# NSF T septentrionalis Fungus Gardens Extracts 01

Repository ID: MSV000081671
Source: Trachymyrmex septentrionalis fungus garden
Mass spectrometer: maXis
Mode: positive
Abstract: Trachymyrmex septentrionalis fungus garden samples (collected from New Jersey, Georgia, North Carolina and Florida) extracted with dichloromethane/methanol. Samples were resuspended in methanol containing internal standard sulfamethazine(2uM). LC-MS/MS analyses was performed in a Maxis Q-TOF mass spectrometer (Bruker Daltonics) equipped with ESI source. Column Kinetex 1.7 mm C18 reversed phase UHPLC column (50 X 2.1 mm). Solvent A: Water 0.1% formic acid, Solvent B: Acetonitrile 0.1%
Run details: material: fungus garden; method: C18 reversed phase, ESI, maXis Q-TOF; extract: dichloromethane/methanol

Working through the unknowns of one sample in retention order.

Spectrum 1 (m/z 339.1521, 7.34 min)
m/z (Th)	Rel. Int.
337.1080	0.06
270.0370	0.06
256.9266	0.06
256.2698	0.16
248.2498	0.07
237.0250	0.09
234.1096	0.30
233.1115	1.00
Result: Tentative formulas, best first: C20H23N2OS+ (score 0.24, explains 40%); C14H24N2NaO6+ (score 0.08, explains 57%).

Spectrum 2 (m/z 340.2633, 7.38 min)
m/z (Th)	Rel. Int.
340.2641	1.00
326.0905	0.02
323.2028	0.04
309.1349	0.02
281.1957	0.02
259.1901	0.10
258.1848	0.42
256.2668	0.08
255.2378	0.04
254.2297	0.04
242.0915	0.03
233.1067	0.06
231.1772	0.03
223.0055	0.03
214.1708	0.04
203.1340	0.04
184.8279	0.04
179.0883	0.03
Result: Likely formula C23H33NO ([M+H]+, ion C23H34NO+). A better scan would help confirm this.
Annotated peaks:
258.1848 C17H24NO+ (loss of C6H10)
340.2641 C23H34NO+ precursor

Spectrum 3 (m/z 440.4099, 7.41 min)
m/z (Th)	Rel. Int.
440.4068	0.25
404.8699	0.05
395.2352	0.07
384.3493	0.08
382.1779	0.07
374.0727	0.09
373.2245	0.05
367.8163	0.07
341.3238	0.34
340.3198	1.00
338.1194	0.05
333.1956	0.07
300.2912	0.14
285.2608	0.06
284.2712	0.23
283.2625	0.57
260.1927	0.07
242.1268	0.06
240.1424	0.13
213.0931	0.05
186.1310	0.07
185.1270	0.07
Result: Best ion formula, uncertain: C27H54NO3+. A better scan would help confirm this.
Annotated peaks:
283.2625 C18H35O2+
340.3198 C21H42NO2+
440.4068 C27H54NO3+ precursor
